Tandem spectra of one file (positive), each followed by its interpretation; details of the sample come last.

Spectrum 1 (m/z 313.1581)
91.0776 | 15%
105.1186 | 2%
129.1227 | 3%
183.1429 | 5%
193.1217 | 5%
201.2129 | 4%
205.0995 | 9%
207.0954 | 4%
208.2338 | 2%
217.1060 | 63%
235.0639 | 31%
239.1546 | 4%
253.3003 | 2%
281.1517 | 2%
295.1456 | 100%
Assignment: Composition C23H21O+; not identified further. A better scan would help confirm this. tR 14.7 min.

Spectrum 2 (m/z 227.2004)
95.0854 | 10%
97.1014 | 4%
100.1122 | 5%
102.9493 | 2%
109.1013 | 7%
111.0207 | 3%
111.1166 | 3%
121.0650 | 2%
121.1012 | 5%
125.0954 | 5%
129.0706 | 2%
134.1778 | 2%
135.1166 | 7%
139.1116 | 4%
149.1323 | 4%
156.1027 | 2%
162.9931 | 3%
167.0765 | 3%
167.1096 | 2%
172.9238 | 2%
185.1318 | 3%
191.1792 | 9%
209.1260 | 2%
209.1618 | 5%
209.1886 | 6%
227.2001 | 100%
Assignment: Composition C14H27O2+; not identified further. tR 14.7 min.

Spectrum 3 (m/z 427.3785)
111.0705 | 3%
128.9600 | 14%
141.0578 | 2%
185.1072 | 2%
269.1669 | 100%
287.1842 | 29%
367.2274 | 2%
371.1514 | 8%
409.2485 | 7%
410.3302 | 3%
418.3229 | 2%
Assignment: Composition C26H51O4+; not identified further. A better scan would help confirm this. Much of the strong signal is not assigned to this ion. tR 14.8 min.

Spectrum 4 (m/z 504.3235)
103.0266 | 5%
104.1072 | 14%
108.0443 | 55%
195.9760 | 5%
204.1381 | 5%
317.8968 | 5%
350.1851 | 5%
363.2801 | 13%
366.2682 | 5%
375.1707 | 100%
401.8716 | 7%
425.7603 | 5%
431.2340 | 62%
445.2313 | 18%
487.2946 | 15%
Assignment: Best ion formula, uncertain: C29H47NO4P+. A better scan would help confirm this. Estimated probability 0.73. tR 14.9 min.
Peak formulas, by exact mass: 204.1381 = C13H18NO+; 375.1707 = C21H28O4P+; 431.2340 = C25H36O4P+ (loss of C4H11N); 487.2946 = C29H44O4P+ (loss of NH3)

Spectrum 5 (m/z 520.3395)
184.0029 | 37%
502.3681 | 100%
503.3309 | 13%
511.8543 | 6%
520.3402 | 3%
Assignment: Composition C26H51NO7P+; not identified further. A better scan would help confirm this. Much of the strong signal is not assigned to this ion. tR 15.1 min.

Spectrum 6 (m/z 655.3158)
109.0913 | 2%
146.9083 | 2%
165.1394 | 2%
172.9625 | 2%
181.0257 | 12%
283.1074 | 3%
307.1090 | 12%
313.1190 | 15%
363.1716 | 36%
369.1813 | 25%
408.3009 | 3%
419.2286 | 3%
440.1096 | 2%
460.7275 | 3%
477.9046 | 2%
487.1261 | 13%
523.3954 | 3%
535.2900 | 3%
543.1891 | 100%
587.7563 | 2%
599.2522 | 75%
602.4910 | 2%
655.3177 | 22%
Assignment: Precursor loses C4H8 to 599.2522. Tentative formulas, best first: C40H44N2NaO5+ (82% of fragment height). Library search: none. tR 15.1 min.

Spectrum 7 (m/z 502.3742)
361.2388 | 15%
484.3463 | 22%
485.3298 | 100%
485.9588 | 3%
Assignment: Composition C27H52NO7+; not identified further. A better scan would help confirm this. Much of the strong signal is not assigned to this ion. tR 15.2 min.

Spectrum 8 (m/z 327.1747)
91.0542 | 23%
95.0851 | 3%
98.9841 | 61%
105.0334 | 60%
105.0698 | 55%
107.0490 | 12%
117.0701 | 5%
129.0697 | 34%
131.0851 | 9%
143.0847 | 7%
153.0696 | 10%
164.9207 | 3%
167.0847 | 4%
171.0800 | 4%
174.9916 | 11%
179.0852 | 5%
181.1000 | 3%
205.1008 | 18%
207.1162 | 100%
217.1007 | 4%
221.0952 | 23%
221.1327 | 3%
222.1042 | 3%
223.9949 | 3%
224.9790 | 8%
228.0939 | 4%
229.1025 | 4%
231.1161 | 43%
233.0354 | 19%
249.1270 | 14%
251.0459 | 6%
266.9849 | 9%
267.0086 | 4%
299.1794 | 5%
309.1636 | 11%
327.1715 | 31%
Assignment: C24H23O+; most likely C24H22O as [M+H]+. No structure assigned. Estimated probability 0.78. tR 15.2 min.
Peak formulas, by exact mass: 91.0542 = C7H7+; 105.0334 = C7H5O+; 105.0698 = C8H9+; 107.0490 = C7H7O+; 117.0701 = C9H9+; 129.0697 = C10H9+; 131.0851 = C10H11+; 143.0847 = C11H11+; 153.0696 = C12H9+; 167.0847 = C13H11+; 171.0800 = C12H11O+; 179.0852 = C14H11+; 205.1008 = C16H13+; 207.1162 = C16H15+; 221.0952 = C16H13O+; 231.1161 = C18H15+ (loss of C6H8O); 249.1270 = C18H17O+ (loss of C6H6); 299.1794 = C23H23+ (loss of CO); 309.1636 = C24H21+ (loss of H2O); 327.1715 = precursor

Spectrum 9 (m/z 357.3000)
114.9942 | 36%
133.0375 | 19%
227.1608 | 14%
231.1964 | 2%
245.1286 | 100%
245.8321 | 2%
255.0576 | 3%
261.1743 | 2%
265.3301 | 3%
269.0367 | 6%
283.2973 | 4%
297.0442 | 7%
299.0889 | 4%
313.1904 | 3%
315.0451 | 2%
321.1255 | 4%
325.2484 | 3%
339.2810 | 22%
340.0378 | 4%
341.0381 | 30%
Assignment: Composition C21H41O4+; not identified further. A better scan would help confirm this. Much of the strong signal is not assigned to this ion. tR 15.3 min.

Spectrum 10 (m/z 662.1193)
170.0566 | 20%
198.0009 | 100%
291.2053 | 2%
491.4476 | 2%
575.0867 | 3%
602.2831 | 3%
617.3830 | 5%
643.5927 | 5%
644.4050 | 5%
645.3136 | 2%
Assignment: Tentative formulas, best first: C25H28NO20+ (39% of fragment height). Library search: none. tR 15.4 min.

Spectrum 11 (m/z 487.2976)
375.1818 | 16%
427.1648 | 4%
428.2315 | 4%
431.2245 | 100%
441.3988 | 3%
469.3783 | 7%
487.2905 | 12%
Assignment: Composition C29H44O4P+; not identified further. A better scan would help confirm this. Much of the strong signal is not assigned to this ion. tR 15.5 min.

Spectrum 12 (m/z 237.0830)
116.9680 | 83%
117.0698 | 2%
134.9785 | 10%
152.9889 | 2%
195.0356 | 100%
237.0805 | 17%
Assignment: Likely calcium adduct ion: CaC8H21O3S+. Estimated probability 0.93. tR 15.6 min.

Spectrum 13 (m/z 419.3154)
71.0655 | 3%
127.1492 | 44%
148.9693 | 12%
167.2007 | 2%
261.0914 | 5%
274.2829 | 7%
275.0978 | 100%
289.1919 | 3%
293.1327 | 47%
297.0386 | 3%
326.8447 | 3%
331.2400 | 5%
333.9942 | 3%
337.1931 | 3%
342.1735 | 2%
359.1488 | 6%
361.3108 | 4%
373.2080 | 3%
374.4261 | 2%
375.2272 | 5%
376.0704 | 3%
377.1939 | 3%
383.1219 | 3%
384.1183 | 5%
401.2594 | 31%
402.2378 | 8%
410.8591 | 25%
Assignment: Best ion formula, uncertain: C26H43O4+. Much of the strong signal is not assigned to this ion. tR 15.6 min.

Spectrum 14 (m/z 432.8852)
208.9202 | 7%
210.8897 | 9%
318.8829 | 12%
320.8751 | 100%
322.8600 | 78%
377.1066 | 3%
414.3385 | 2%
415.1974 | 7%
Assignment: Reads as inorganic or metal-containing ion. A better scan would help confirm this. Estimated probability 0.78. tR 15.9 min.

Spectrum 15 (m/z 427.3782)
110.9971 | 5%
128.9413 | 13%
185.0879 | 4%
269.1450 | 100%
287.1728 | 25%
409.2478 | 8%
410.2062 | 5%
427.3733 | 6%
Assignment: Composition C26H51O4+; not identified further. A better scan would help confirm this. Much of the strong signal is not assigned to this ion. tR 15.9 min.

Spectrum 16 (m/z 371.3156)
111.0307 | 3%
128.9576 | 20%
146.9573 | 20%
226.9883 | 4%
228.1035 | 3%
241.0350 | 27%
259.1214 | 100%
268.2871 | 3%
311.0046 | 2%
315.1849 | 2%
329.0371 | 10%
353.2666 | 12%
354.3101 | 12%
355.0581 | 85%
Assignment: Composition C22H43O4+; not identified further. A better scan would help confirm this. Much of the strong signal is not assigned to this ion. tR 15.9 min.

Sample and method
Organism: Homo sapiens
Instrument: LTQ Orbitrap Velos
Treatment: pandemic H1N1 influenza virus (Cal04)
Method: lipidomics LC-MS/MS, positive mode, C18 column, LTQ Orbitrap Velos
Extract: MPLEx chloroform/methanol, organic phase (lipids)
Material: cultured lung cells, lipid extract
Time: 24 h
Strain: Calu-3
Title: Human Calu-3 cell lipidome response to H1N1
Keywords: omics, lipidomics, H7N9
Repository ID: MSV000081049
